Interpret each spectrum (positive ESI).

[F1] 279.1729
69.0696:147 C5H9+, 86.0969:596 C5H12N+, 87.1008:133, 91.0539:113 C7H7+, 103.0540:312 C8H7+, 107.0491:199 C7H7O+, 120.0808:999 C8H10N+, 136.0746:213 C8H10NO+, 149.0229:323 C8H5O3+, 197.1292:151 C10H17N2O2+ loss of C5H6O
Annotation: Likely H-Leu-Phe-OH, CC(C)CC(N)C(=O)NC(Cc1ccccc1)C(=O)O or a close isomer (C15H22N2O3, [M+H]+). Confidence 0.74. RT = 1.7 min.
Possible structures for C15H22N2O3 [M+H]+ (probability): H-Leu-Phe-OH, CC(C)CC(N)C(=O)NC(Cc1ccccc1)C(=O)O (0.22) | H-Ile-Phe, CCC(C)C(N)C(=O)NC(Cc1ccccc1)C(=O)O (0.17) | 2-(2-aminohexanoylamino)-3-phenylpropanoic acid, CCCCC(N)C(=O)NC(Cc1ccccc1)C(=O)O (0.03) | not listed (0.58)

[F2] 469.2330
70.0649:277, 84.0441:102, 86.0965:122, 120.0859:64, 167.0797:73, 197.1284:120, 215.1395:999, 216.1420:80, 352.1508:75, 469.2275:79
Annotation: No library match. No confident formula. Fragments with one fitting formula: 86.0965 C5H12N+, 84.0441 C4H6NO+, 70.0649 C4H8N+. Often a marker: 70.0649 (proline immonium); isomers are possible. RT = 1.7 min

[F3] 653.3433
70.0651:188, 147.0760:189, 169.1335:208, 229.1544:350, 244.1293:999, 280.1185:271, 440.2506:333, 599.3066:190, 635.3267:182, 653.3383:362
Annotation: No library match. No confident formula. Losses from the precursor: H2O to 635.3267, 3 H2O to 599.3066. Fragments with one fitting formula: 147.0760 C5H11N2O3+, 70.0651 C4H8N+. Often a marker: 70.0651 (proline immonium); isomers are possible. RT = 1.8 min

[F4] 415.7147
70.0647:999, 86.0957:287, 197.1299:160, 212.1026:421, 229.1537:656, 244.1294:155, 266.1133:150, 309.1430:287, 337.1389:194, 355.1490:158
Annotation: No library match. No confident formula. Fragments with one fitting formula: 86.0957 C5H12N+, 70.0647 C4H8N+. Often a marker: 86.0957 (leucine or isoleucine immonium), 70.0647 (proline immonium); isomers are possible. RT = 1.8 min

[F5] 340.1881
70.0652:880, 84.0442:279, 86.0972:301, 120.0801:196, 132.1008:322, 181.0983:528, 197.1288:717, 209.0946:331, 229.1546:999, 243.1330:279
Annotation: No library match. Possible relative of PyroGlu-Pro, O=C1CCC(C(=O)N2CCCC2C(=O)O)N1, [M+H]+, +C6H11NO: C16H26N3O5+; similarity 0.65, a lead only. No confident formula. Fragments with one fitting formula: 120.0801 C8H10N+, 86.0972 C5H12N+, 84.0442 C4H6NO+, 70.0652 C4H8N+. Often a marker: 120.0801 (phenylalanine immonium), 86.0972 (leucine or isoleucine immonium), 84.0442 (glutamate or glutamine fragment); isomers are possible. RT = 1.8 min

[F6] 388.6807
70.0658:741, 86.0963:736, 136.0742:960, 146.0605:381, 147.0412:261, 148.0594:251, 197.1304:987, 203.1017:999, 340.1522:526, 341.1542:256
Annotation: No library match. No confident formula. Fragments with one fitting formula: 86.0963 C5H12N+, 70.0658 C4H8N+. Often a marker: 86.0963 (leucine or isoleucine immonium), 70.0658 (proline immonium); isomers are possible. RT = 1.8 min

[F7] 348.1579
84.0438:185 C4H6NO+, 86.0957:91 C5H12N+, 103.0540:100 C8H7+, 120.0806:999 C8H10N+, 121.0827:83, 130.0654:144 C9H8N+, 155.0818:186 C7H11N2O2+, 166.0856:562 C9H12NO2+, 187.1405:141, 237.1244:87 C12H17N2O3+
Annotation: Tentative composition C17H22N3O5+. Confidence 0.61. RT = 1.9 min

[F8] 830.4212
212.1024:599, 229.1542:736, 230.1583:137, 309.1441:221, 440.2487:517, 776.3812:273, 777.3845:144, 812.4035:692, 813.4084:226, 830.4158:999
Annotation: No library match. No confident formula. Losses from the precursor: H2O to 812.4035, 3 H2O to 776.3812. RT = 1.9 min

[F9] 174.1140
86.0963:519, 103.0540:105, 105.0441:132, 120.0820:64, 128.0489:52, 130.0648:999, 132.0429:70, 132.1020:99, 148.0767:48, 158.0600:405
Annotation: Likely formula C8H15NO3 ([M+H]+, ion C8H16NO3+). Some main peaks are unassigned, so the spectrum may be mixed. RT = 1.9 min

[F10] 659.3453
70.0652:183 C4H8N+, 169.0979:61 C8H13N2O2+, 217.1338:266 C13H17N2O+, 218.1366:74, 245.1135:884, 246.1162:129, 415.2327:135, 489.2342:420 C24H33N4O7+, 490.2378:144, 659.3396:999 C32H47N6O9+ precursor
Annotation: Likely CC(NC(=O)C(N)C(C)C)C(=O)N1CCCC1C(=O)NC(Cc1ccccc1)C(=O)N1CCCC1C(=O)NC(CCC(=O)O)C(=O)O or a close isomer (C32H46N6O9, [M+H]+). Class: Carboxylic acids and derivatives. Confidence 0.78. RT = 1.9 min.
Possible structures for C32H46N6O9 [M+H]+ (probability): CC(NC(=O)C(N)C(C)C)C(=O)N1CCCC1C(=O)NC(Cc1ccccc1)C(=O)N1CCCC1C(=O)NC(CCC(=O)O)C(=O)O (0.78) | not listed (0.22)

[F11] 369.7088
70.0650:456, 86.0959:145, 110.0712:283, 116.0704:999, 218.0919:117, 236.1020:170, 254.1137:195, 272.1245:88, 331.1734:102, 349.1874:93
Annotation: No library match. No confident formula. Fragments with one fitting formula: 116.0704 C5H10NO2+, 86.0959 C5H12N+, 70.0650 C4H8N+. Often a marker: 70.0650 (proline immonium); isomers are possible. RT = 1.9 min

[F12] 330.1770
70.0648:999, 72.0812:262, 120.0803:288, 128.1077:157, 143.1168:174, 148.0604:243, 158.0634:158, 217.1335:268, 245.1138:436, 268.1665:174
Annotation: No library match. No confident formula. Fragments with one fitting formula: 128.1077 C7H14NO+, 120.0803 C8H10N+, 72.0812 C4H10N+, 70.0648 C4H8N+. Often a marker: 120.0803 (phenylalanine immonium), 70.0648 (proline immonium); isomers are possible. RT = 1.9 min

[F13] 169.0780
65.0396:9, 89.0384:58 C7H5+ loss of C4H4N2, 90.0434:8, 114.0464:25, 115.0541:418 C9H7+ loss of C2H2N2, 116.0570:42, 140.0497:62 C10H6N+ loss of CH3N, 141.0565:56 C10H7N+•, 142.0629:23, 169.0757:999 C11H9N2+ precursor
Annotation: Tentatively Norharman, c1ccc2c(c1)[nH]c1cnccc12 (C11H8N2, [M+H]+). Class: Indoles and derivatives. Confidence 0.59. RT = 2.0 min.
Possible structures for C11H8N2 [M+H]+ (probability): Norharman, c1ccc2c(c1)[nH]c1cnccc12 (0.59) | 5-Carboline, c1ccc2c(c1)[nH]c1ccncc12 (0.05) | not listed (0.36)

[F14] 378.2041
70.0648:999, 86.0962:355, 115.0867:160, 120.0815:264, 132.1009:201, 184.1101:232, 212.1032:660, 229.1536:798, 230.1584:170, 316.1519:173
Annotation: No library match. No confident formula. Fragments with one fitting formula: 120.0815 C8H10N+, 115.0867 C5H11N2O+, 86.0962 C5H12N+, 70.0648 C4H8N+. Often a marker: 120.0815 (phenylalanine immonium), 86.0962 (leucine or isoleucine immonium), 70.0648 (proline immonium); isomers are possible. RT = 2.0 min

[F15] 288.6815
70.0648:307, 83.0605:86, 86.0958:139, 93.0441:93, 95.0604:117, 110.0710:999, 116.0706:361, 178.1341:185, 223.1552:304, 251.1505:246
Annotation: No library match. No confident formula. Fragments with one fitting formula: 86.0958 C5H12N+, 83.0605 C4H7N2+, 70.0648 C4H8N+. Often a marker: 70.0648 (proline immonium); isomers are possible. RT = 2.0 min

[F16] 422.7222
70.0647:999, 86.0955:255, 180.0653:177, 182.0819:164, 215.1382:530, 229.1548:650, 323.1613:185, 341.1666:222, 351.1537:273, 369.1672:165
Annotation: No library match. No confident formula. Fragments with one fitting formula: 86.0955 C5H12N+, 70.0647 C4H8N+. Often a marker: 86.0955 (leucine or isoleucine immonium), 70.0647 (proline immonium); isomers are possible. RT = 2.0 min

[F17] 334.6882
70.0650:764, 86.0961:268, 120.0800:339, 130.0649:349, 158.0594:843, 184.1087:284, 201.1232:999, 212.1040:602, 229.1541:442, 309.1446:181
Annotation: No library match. No confident formula. Fragments with one fitting formula: 130.0649 C9H8N+, 120.0800 C8H10N+, 86.0961 C5H12N+, 70.0650 C4H8N+. Often a marker: 130.0649 (indole methylene), 120.0800 (phenylalanine immonium), 86.0961 (leucine or isoleucine immonium); isomers are possible. RT = 2.0 min

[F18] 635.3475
70.0647:234 C4H8N+, 86.0967:83 C5H12N+, 126.0556:100 C6H8NO2+, 217.1183:503, 314.1716:999 C14H24N3O5+, 315.1750:144, 419.2293:90, 427.2503:187, 617.3278:189 C30H45N6O8+ loss of H2O, 635.3403:464 C30H47N6O9+ precursor
Annotation: Likely formula C30H46N6O9 ([M+H]+, ion C30H47N6O9+). Confidence 0.89. RT = 2.0 min.
Possible structures for C30H46N6O9 [M+H]+ (probability): CC(C)CC(NC(=O)C1CCCN1C(=O)C1CCC(=O)N1)C(=O)N1CCCC1C(=O)N1CCCC1C(=O)NC(C(=O)O)C(C)O (in silico) (0.13) | CCC(C)C(NC(=O)C1CCCN1C(=O)C1CCC(=O)N1)C(=O)N1CCCC1C(=O)N1CCCC1C(=O)NC(C(=O)O)C(C)O (in silico) (0.03) | not listed (0.84)

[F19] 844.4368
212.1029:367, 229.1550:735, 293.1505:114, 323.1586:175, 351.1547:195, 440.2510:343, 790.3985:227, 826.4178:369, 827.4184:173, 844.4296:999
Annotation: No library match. No confident formula. Losses from the precursor: H2O to 826.4178, 3 H2O to 790.3985. RT = 2.0 min

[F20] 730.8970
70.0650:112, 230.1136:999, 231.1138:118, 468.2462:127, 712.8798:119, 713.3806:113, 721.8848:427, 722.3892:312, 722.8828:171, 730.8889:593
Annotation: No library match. No confident formula. Losses from the precursor: H2O to 712.8798. Fragments with one fitting formula: 70.0650 C4H8N+. RT = 2.1 min

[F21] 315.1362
130.0663:179, 144.0804:87 C10H10N+, 167.0603:387 C11H7N2+, 169.0736:120 C8H11NO3+•, 185.0698:93 C11H9N2O+, 188.0693:151 C11H10NO2+, 193.0756:114 C13H9N2+, 205.0977:90 C11H13N2O2+, 283.1075:999 C16H15N2O3+ loss of CH4O, 284.1108:174
Annotation: Tentative composition C17H19N2O4+. Confidence 0.59. RT = 2.1 min

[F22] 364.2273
70.0654:283 C4H8N+, 72.0804:416 C4H10N+, 84.0437:90 C4H6NO+, 110.0713:154 C5H8N3+, 120.0812:999 C8H10N+, 121.0844:156, 219.1487:398 C13H19N2O+, 222.1227:140 C11H16N3O2+, 244.1301:148 C10H18N3O4+, 247.1430:91 C14H19N2O2+
Annotation: [M+H]+ of C19H29N3O4; a weak lead is Val-Phe-Val, CC(C)C(N)C(=O)NC(Cc1ccccc1)C(=O)NC(C(=O)O)C(C)C or something close to it. Class: Polypeptides. Confidence 0.52. RT = 2.1 min.
Possible structures for C19H29N3O4 [M+H]+ (probability): Phe-Val-Val, CC(C)C(NC(=O)C(NC(=O)C(N)Cc1ccccc1)C(C)C)C(=O)O (0.30) | Val-Phe-Val, CC(C)C(N)C(=O)NC(Cc1ccccc1)C(=O)NC(C(=O)O)C(C)C (0.05) | not listed (0.65)

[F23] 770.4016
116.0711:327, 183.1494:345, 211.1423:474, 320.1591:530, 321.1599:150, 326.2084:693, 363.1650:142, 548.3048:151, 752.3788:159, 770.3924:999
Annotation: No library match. No confident formula. Fragments with one fitting formula: 116.0711 C5H10NO2+. RT = 2.2 min

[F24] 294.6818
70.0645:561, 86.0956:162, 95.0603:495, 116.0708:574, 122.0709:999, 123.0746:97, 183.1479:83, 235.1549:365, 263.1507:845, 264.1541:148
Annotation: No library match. No confident formula. Fragments with one fitting formula: 86.0956 C5H12N+, 70.0645 C4H8N+. Often a marker: 86.0956 (leucine or isoleucine immonium), 70.0645 (proline immonium); isomers are possible. RT = 2.2 min

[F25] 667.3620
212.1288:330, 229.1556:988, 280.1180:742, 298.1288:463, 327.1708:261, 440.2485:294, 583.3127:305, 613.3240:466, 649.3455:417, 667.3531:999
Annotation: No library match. No confident formula. Losses from the precursor: H2O to 649.3455, 3 H2O to 613.3240. RT = 2.2 min

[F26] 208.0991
70.0654:139 C4H8N+, 93.0693:42 C7H9+, 103.0541:289 C8H7+, 104.0607:43, 105.0451:50, 114.0898:48, 120.0808:999 C8H10N+ phenylalanine immonium, 121.0837:65, 154.0732:45, 166.0840:38
Annotation: [M+H]+ of C11H13NO3, probably N-acetylphenylalanine, CC(=O)NC(Cc1ccccc1)C(=O)O. Confidence 0.73. RT = 2.3 min.
Possible structures for C11H13NO3 [M+H]+ (probability): N-acetylphenylalanine, CC(=O)NC(Cc1ccccc1)C(=O)O (0.73) | not listed (0.27)

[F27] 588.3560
70.0651:155 C4H8N+, 122.0707:194 C6H8N3+, 183.1490:367 C10H19N2O+, 211.1441:218 C11H19N2O2+, 230.1138:138, 235.1568:188, 263.1506:270 C13H19N4O2+, 326.2048:292 C11H28N5O6+, 473.2864:210, 588.3502:999 C29H46N7O6+ precursor
Annotation: Tentative composition C29H46N7O6+. Confidence 0.72. RT = 2.3 min

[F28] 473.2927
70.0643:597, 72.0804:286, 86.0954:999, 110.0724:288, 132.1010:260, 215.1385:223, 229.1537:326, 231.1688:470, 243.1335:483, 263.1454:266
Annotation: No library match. No confident formula. Fragments with one fitting formula: 86.0954 C5H12N+, 72.0804 C4H10N+, 70.0643 C4H8N+. Often a marker: 86.0954 (leucine or isoleucine immonium), 70.0643 (proline immonium); isomers are possible. RT = 2.3 min

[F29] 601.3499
70.0646:148 C4H8N+, 212.1278:194 C11H18NO3+, 229.1539:170 C11H21N2O3+, 230.1374:475 C11H20NO4+, 261.1602:133 C15H21N2O2+, 309.1809:200 C16H25N2O4+, 565.3248:580 C28H45N4O8+ loss of 2 H2O, 583.3321:230 C28H47N4O9+ loss of H2O, 584.3347:130, 601.3424:999 C28H49N4O10+ precursor
Annotation: Tentative composition C28H49N4O10+. Confidence 0.74. RT = 2.3 min

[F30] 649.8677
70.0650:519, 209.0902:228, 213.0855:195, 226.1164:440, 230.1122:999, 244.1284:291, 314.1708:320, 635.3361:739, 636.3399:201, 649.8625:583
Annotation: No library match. No confident formula. Fragments with one fitting formula: 70.0650 C4H8N+. Often a marker: 70.0650 (proline immonium); isomers are possible. RT = 2.3 min

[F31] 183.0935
72.9370:37, 89.0378:37 C7H5+ loss of C5H6N2, 97.9687:104, 113.9626:68, 115.0536:428 C9H7+ loss of C3H4N2, 138.9974:32, 140.0504:62 C10H6N+ loss of C2H5N, 141.0559:64, 168.0666:57, 183.0910:999 C12H11N2+ precursor
Annotation: [M+H]+ of C12H10N2; a weak lead is Harman, Cc1nccc2c1[nH]c1ccccc12 or something close to it. This scan alone may not settle the call. Confidence 0.58. RT = 2.3 min.
Possible structures for C12H10N2 [M+H]+ (probability): Harman, Cc1nccc2c1[nH]c1ccccc12 (0.23) | not listed (0.77)

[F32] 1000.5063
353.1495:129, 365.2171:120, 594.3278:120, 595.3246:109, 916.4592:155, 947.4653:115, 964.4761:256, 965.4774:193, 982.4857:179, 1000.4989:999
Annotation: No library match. No confident formula. Losses from the precursor: H2O to 982.4857, 2 H2O to 964.4761. RT = 2.3 min

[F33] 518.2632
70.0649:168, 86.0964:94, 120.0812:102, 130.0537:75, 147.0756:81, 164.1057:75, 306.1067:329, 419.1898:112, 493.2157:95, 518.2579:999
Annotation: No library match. No confident formula. Fragments with one fitting formula: 147.0756 C5H11N2O3+, 120.0812 C8H10N+, 86.0964 C5H12N+, 70.0649 C4H8N+. Often a marker: 120.0812 (phenylalanine immonium), 86.0964 (leucine or isoleucine immonium), 70.0649 (proline immonium); isomers are possible. RT = 2.4 min

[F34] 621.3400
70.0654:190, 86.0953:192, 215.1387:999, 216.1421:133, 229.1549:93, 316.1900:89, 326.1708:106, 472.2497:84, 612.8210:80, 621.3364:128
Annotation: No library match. No confident formula. Fragments with one fitting formula: 86.0953 C5H12N+, 70.0654 C4H8N+. Often a marker: 86.0953 (leucine or isoleucine immonium), 70.0654 (proline immonium); isomers are possible. RT = 2.4 min

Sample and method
Mass spectrometer: Xevo G2 Q-Tof
Run type: medium control
Data set: Stachybotrys at
Repository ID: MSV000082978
